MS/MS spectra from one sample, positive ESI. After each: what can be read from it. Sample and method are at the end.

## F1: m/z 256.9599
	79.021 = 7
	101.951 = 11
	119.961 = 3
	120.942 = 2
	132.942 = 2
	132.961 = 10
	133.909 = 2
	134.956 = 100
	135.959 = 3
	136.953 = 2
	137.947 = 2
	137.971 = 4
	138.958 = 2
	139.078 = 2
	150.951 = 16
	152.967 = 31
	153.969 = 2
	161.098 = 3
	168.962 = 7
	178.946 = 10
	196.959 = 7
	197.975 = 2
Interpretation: Likely inorganic or metal-containing ion. RT = 0.4 min

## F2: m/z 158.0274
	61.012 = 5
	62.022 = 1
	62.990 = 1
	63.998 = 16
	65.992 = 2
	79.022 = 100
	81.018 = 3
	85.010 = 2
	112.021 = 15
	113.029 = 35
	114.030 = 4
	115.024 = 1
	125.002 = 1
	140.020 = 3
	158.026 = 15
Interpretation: Ion C6H8NO2S+, likely [M+H]+ of C6H7NO2S; structure open. RT = 0.6 min

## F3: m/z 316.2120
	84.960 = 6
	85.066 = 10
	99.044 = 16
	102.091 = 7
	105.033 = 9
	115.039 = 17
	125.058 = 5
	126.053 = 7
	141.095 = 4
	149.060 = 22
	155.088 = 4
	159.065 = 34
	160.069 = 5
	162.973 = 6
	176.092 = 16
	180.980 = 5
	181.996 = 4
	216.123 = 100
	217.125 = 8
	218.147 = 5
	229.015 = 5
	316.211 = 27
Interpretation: [M+H]+ of C16H29NO5; best candidate, uncertain: COC(=O)CCC(=O)OCCN1C(C)(C)CC(O)CC1(C)C. Class: Fatty Acyls. RT = 1.4 min.
Ranked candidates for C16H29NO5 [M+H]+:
  COC(=O)CCC(=O)OCCN1C(C)(C)CC(O)CC1(C)C (0.70)
  C=C(CC(=O)OC)OOCCN1C(C)(C)CC(O)CC1(C)C (0.03)
  not listed (0.27)
Annotated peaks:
  m/z 85.066 C5H9O+
  m/z 99.044 C5H7O2+
  m/z 102.091 C5H12NO+
  m/z 105.033 C7H5O+
  m/z 115.039 C5H7O3+
  m/z 149.060 C9H9O2+
  m/z 159.065 C7H11O4+
  m/z 176.092 C7H14NO4+
  m/z 216.123 C10H18NO4+
  m/z 316.211 precursor

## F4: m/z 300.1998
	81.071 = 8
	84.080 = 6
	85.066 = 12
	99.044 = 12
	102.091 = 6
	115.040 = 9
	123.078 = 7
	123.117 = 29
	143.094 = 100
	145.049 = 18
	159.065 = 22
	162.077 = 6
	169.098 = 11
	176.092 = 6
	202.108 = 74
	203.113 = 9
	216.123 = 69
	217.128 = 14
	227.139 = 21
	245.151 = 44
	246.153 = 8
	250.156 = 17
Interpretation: Tentative composition C12H30NO7+. The call may need more than this one scan. RT = 2.6 min.
Annotated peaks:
  m/z 81.071 C6H9+
  m/z 85.066 C5H9O+
  m/z 99.044 C5H7O2+
  m/z 123.117 C9H15+
  m/z 145.049 C6H9O4+
  m/z 159.065 C7H11O4+
  m/z 162.077 C6H12NO4+
  m/z 202.108 C9H16NO4+
  m/z 216.123 C10H18NO4+

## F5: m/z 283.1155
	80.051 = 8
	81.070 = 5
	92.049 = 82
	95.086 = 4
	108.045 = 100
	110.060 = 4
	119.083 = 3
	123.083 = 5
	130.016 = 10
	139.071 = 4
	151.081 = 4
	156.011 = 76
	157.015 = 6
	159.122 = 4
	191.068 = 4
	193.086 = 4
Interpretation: Tentative composition C14H19O6+. This ion alone may not settle the call. Much of the strong signal is not assigned to this ion. RT = 2.8 min

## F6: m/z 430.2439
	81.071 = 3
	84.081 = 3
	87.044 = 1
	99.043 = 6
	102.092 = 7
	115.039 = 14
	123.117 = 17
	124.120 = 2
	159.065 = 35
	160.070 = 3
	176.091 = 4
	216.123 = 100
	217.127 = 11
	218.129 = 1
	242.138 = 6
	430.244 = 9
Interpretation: [M+H]+ of C21H35NO8, probably COC(=O)CCC(=O)OCCN1C(C)(C)CC(OC(=O)CCC(=O)OC)CC1(C)C. Class: Carboxylic acids and derivatives. RT = 3.0 min.
Ranked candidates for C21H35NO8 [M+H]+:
  COC(=O)CCC(=O)OCCN1C(C)(C)CC(OC(=O)CCC(=O)OC)CC1(C)C (0.78)
  not listed (0.22)
Annotated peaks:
  m/z 99.043 C5H7O2+
  m/z 102.092 C5H12NO+
  m/z 115.039 C5H7O3+
  m/z 123.117 C9H15+
  m/z 159.065 C7H11O4+
  m/z 216.123 C10H18NO4+
  m/z 242.138 C12H20NO4+
  m/z 430.244 precursor

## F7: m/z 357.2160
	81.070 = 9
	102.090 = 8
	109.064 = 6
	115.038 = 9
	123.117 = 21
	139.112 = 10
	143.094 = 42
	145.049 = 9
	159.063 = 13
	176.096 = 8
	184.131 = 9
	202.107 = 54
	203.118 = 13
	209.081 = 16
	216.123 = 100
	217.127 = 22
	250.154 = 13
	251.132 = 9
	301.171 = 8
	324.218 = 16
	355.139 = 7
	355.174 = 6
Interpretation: Likely magnesium adduct ion: MgC17H34N2O2Cl+. RT = 3.0 min

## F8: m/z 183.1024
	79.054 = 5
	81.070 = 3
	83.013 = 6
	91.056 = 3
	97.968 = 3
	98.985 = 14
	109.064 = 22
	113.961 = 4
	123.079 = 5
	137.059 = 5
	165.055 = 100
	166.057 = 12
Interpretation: Tentative composition C10H15O3+. A better scan would help confirm this. Much of the strong signal is not assigned to this ion. RT = 3.2 min

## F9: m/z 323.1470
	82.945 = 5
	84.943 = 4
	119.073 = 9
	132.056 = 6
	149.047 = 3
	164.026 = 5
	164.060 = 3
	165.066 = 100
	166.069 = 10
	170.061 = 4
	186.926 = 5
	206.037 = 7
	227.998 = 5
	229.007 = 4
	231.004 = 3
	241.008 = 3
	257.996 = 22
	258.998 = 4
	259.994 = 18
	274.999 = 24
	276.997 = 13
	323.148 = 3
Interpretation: Tentative composition C17H23O6+. A better scan would help confirm this. Much of the strong signal is not assigned to this ion. RT = 3.2 min

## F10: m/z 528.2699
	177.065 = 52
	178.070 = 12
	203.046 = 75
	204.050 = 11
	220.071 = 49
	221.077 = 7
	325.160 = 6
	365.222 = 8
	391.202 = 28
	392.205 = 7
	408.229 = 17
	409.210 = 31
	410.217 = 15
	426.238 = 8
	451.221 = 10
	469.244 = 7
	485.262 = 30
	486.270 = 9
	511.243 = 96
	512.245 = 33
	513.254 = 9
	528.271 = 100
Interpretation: Tentative composition C28H38N3O7+. RT = 3.5 min.
Annotated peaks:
  m/z 177.065 C9H9N2O2+
  m/z 203.046 C10H7N2O3+
  m/z 220.071 C10H10N3O3+
  m/z 365.222 C23H29N2O2+
  m/z 391.202 C24H27N2O3+
  m/z 408.229 C24H30N3O3+
  m/z 410.217 C21H32NO7+
  m/z 426.238 C24H32N3O4+
  m/z 451.221 C26H31N2O5+
  m/z 485.262 C27H37N2O6+
  m/z 511.243 C28H35N2O7+
  m/z 528.271 precursor

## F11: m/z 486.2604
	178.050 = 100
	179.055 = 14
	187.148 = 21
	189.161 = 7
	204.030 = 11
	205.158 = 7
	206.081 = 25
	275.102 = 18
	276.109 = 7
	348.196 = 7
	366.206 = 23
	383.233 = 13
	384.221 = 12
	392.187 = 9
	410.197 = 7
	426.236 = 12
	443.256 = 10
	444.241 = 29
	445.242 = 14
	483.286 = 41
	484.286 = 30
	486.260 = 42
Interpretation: Tentative composition C26H36N3O6+. RT = 3.7 min.
Annotated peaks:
  m/z 178.050 C9H8NO3+
  m/z 187.148 C14H19+
  m/z 189.161 C9H21N2O2+
  m/z 204.030 C10H6NO4+
  m/z 205.158 C14H21O+
  m/z 206.081 C11H12NO3+
  m/z 275.102 C14H15N2O4+
  m/z 348.196 C23H26NO2+
  m/z 366.206 C23H28NO3+
  m/z 383.233 C23H31N2O3+
  m/z 392.187 C24H26NO4+
  m/z 410.197 C24H28NO5+
  m/z 426.236 C24H32N3O4+
  m/z 443.256 C25H35N2O5+
  m/z 444.241 C25H34NO6+
  m/z 486.260 precursor

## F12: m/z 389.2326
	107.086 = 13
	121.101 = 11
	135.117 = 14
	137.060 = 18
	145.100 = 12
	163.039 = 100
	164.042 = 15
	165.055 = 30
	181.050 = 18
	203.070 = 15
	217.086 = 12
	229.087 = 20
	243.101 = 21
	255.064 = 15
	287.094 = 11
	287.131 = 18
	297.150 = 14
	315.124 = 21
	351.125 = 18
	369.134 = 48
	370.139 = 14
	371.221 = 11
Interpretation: Ion C23H33O5+, likely [M+H]+ of C23H32O5; structure open. RT = 3.8 min.
Ranked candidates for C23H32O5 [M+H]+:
  CC1CCC2C(C)(C)C(O)CCC2(C)C12Cc1c(cc(CO)c(C=O)c1O)O2 (0.15)
  Mer-NF5003E, CC1CCC2C(C)(C)C(O)CCC2(C)C12Cc1c(O)cc(CO)c(C=O)c1O2 (0.11)
  not listed (0.74)
Annotated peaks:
  m/z 107.086 C8H11+
  m/z 121.101 C9H13+
  m/z 135.117 C10H15+
  m/z 137.060 C8H9O2+
  m/z 145.100 C11H13+
  m/z 163.039 C9H7O3+
  m/z 165.055 C9H9O3+
  m/z 181.050 C9H9O4+
  m/z 203.070 C12H11O3+
  m/z 217.086 C13H13O3+
  m/z 229.087 C14H13O3+
  m/z 243.101 C15H15O3+
  m/z 371.221 C23H31O4+

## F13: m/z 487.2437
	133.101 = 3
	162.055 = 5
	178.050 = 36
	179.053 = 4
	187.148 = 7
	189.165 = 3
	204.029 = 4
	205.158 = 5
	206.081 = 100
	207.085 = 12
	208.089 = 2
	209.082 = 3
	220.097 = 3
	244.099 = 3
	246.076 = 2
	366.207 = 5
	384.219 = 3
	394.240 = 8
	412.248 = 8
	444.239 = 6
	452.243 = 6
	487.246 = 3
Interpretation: Tentative composition C26H35N2O7+. RT = 3.8 min.
Annotated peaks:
  m/z 162.055 C9H8NO2+
  m/z 178.050 C9H8NO3+
  m/z 187.148 C14H19+
  m/z 205.158 C14H21O+
  m/z 206.081 C11H12NO3+
  m/z 366.207 C23H28NO3+
  m/z 394.240 C25H32NO3+
  m/z 412.248 C25H34NO4+
  m/z 444.239 C25H34NO6+
  m/z 487.246 precursor

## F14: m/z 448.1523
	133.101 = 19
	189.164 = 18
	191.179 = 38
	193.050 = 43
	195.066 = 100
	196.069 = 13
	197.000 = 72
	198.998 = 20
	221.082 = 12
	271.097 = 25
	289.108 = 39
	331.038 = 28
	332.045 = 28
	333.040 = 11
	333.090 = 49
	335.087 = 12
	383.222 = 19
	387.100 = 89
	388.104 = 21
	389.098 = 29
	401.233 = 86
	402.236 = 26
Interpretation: Low-mass fragments fit 133.101 C10H13+. RT = 4.0 min

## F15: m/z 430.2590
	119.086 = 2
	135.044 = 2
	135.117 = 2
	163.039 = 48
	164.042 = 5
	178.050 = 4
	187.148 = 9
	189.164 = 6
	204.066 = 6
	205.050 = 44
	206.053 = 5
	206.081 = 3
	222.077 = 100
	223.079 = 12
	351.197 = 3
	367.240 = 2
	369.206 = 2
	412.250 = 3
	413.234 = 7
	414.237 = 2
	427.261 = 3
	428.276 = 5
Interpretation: [M+H]+ of C25H35NO5; probably Stachybotramide, CC1CCC2C(C)(C)C(O)CCC2(C)C12Cc1c(O)cc3c(c1O2)CN(CCO)C3=O or a near isomer. RT = 4.0 min.
Annotated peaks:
  m/z 163.039 C9H7O3+
  m/z 187.148 C14H19+
  m/z 189.164 C14H21+
  m/z 204.066 C11H10NO3+
  m/z 205.050 C11H9O4+
  m/z 222.077 C11H12NO4+
  m/z 413.234 C25H33O5+

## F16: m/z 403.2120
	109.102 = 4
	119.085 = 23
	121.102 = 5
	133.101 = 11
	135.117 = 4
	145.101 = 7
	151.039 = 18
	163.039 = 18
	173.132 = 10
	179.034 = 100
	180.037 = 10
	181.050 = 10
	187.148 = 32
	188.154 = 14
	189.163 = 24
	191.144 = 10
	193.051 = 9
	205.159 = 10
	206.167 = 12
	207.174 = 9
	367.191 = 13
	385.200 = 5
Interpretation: [M+H]+ of C23H30O6; a weak lead is Stachybotrane C, CC1CCC2C(C)(C)C(O)C(O)CC2(C)C12Cc1c(O)cc3c(c1O2)COC3=O or something close to it. RT = 4.1 min.
Annotated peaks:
  m/z 109.102 C8H13+
  m/z 119.085 C9H11+
  m/z 121.102 C9H13+
  m/z 133.101 C10H13+
  m/z 135.117 C10H15+
  m/z 145.101 C11H13+
  m/z 151.039 C8H7O3+
  m/z 163.039 C9H7O3+
  m/z 173.132 C13H17+
  m/z 179.034 C9H7O4+
  m/z 181.050 C9H9O4+
  m/z 187.148 C14H19+
  m/z 189.163 C14H21+
  m/z 191.144 C13H19O+
  m/z 193.051 C10H9O4+
  m/z 205.159 C14H21O+
  m/z 207.174 C14H23O+
  m/z 367.191 C23H27O4+
  m/z 385.200 C23H29O5+

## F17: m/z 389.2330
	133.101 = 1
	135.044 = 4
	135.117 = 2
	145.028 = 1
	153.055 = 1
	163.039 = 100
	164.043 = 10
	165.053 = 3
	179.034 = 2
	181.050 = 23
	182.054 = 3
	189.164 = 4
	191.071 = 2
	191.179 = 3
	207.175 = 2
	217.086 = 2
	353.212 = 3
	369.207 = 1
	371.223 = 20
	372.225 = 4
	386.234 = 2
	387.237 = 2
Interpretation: [M+H]+ of C23H32O5; a weak lead is Mer-NF5003E, CC1CCC2C(C)(C)C(O)CCC2(C)C12Cc1c(O)cc(CO)c(C=O)c1O2 or something close to it. RT = 4.2 min.
Ranked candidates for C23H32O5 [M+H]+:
  Mer-NF5003E, CC1CCC2C(C)(C)C(O)CCC2(C)C12Cc1c(O)cc(CO)c(C=O)c1O2 (0.35)
  Myrothecisin D, CC1CCC2C(=CCC(O)C2(C)C)C1(C)Cc1c(O)cc(CO)c(C=O)c1O (0.19)
  CC1CCC2C(C)(C)C(O)CCC2(C)C12Cc1c(cc(CO)c(C=O)c1O)O2 (0.13)
  not listed (0.33)
Annotated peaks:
  m/z 135.044 C8H7O2+
  m/z 163.039 C9H7O3+
  m/z 181.050 C9H9O4+
  m/z 371.223 C23H31O4+

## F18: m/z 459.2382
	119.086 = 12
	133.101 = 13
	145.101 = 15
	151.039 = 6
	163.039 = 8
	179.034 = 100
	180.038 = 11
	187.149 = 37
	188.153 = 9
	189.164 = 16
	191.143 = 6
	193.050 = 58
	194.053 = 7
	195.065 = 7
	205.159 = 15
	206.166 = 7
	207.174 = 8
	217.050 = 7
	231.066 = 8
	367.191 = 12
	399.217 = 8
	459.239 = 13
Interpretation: Ion C26H35O7+, likely [M+H]+ of C26H34O7; structure open. RT = 4.5 min.
Annotated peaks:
  m/z 119.086 C9H11+
  m/z 133.101 C10H13+
  m/z 145.101 C11H13+
  m/z 151.039 C8H7O3+
  m/z 163.039 C9H7O3+
  m/z 179.034 C9H7O4+
  m/z 187.149 C14H19+
  m/z 189.164 C14H21+
  m/z 191.143 C13H19O+
  m/z 193.050 C10H9O4+
  m/z 195.065 C10H11O4+
  m/z 205.159 C14H21O+
  m/z 207.174 C14H23O+
  m/z 217.050 C12H9O4+
  m/z 231.066 C13H11O4+
  m/z 367.191 C23H27O4+
  m/z 399.217 C24H31O5+
  m/z 459.239 precursor

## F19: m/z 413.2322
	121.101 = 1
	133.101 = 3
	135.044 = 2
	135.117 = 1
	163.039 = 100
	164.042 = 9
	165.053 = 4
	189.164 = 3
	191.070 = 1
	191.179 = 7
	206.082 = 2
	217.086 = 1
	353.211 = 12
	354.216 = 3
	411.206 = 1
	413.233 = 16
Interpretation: [M+H-H2O]+ of C25H34O6; a weak lead is Stachybotrysin B, CC(=O)OC1CCC2(C)C(CCC(C)C23Cc2c(O)cc(CO)c(C=O)c2O3)C1(C)C or something close to it. RT = 4.6 min.
Ranked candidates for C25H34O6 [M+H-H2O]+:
  Stachybotrysin B, CC(=O)OC1CCC2(C)C(CCC(C)C23Cc2c(O)cc(CO)c(C=O)c2O3)C1(C)C (0.06)
  Myrothecisin C, CC(=O)OC1CC=C2C(CCC(C)C2(C)Cc2c(O)cc(CO)c(C=O)c2O)C1(C)C (0.05)
  not listed (0.89)
Annotated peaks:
  m/z 163.039 C9H7O3+
  m/z 191.179 C14H23+
  m/z 353.211 C23H29O3+
  m/z 413.233 precursor

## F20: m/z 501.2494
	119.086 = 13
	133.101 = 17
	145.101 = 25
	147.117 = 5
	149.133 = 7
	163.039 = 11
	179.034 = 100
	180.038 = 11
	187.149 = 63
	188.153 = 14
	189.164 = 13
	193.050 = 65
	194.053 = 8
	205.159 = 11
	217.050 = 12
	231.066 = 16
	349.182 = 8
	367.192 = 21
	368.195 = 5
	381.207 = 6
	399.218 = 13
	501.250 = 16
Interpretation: Ion C28H37O8+, likely [M+H]+ of C28H36O8; structure open. RT = 4.8 min.
Annotated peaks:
  m/z 119.086 C9H11+
  m/z 133.101 C10H13+
  m/z 145.101 C11H13+
  m/z 147.117 C11H15+
  m/z 149.133 C11H17+
  m/z 163.039 C9H7O3+
  m/z 179.034 C9H7O4+
  m/z 187.149 C14H19+
  m/z 189.164 C14H21+
  m/z 193.050 C10H9O4+
  m/z 205.159 C14H21O+
  m/z 217.050 C12H9O4+
  m/z 231.066 C13H11O4+
  m/z 349.182 C23H25O3+
  m/z 367.192 C23H27O4+
  m/z 381.207 C24H29O4+
  m/z 399.218 C24H31O5+
  m/z 501.250 precursor

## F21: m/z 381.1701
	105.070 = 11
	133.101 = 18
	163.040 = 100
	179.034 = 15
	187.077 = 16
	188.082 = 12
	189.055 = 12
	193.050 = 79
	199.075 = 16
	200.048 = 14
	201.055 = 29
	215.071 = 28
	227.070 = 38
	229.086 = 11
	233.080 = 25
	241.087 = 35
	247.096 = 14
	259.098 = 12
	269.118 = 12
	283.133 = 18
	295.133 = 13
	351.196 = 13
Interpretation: Tentative composition C23H25O5+. A better scan would help confirm this. RT = 5.5 min.
Ranked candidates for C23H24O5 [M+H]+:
  rotiorin, CCC(C)C=C(C)C=CC1=CC2=CC3=C(C(C)=O)C(=O)OC3(C)C(=O)C2=CO1 (0.15)
  CCC(C)C=C(C)C=CC1=CC2=CC(=O)C3(C)OC(=O)C(C(C)=O)=C3C2=CO1 (0.04)
  not listed (0.81)
Annotated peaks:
  m/z 105.070 C8H9+
  m/z 133.101 C10H13+
  m/z 163.040 C9H7O3+
  m/z 179.034 C9H7O4+
  m/z 189.055 C11H9O3+
  m/z 193.050 C10H9O4+
  m/z 199.075 C13H11O2+
  m/z 201.055 C12H9O3+
  m/z 215.071 C13H11O3+
  m/z 227.070 C14H11O3+
  m/z 229.086 C14H13O3+
  m/z 233.080 C13H13O4+
  m/z 241.087 C15H13O3+
  m/z 247.096 C14H15O4+
  m/z 259.098 C15H15O4+
  m/z 269.118 C17H17O3+
  m/z 283.133 C18H19O3+
  m/z 295.133 C19H19O3+

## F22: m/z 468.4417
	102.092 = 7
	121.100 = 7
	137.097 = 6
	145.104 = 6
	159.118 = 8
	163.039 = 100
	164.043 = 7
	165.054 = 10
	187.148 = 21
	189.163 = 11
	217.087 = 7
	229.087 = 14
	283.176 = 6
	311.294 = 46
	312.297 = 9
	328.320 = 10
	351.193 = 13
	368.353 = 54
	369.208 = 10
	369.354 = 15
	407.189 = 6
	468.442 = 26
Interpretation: Tentative composition C29H58NO3+. RT = 5.6 min.
Annotated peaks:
  m/z 102.092 C5H12NO+
  m/z 137.097 C9H13O+
  m/z 159.118 C12H15+
  m/z 187.148 C14H19+
  m/z 189.163 C14H21+
  m/z 311.294 C20H39O2+
  m/z 328.320 C20H42NO2+
  m/z 368.353 C23H46NO2+
  m/z 468.442 precursor

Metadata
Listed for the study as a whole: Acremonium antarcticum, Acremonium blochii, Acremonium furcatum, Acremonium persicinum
MS platform: impact HD
Study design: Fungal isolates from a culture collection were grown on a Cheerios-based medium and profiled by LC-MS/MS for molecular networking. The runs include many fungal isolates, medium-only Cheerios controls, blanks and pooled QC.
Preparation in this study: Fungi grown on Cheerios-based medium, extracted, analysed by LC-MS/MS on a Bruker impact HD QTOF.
Run details: method: LC-MS/MS, Bruker impact HD; medium: Cheerios-based medium
Study: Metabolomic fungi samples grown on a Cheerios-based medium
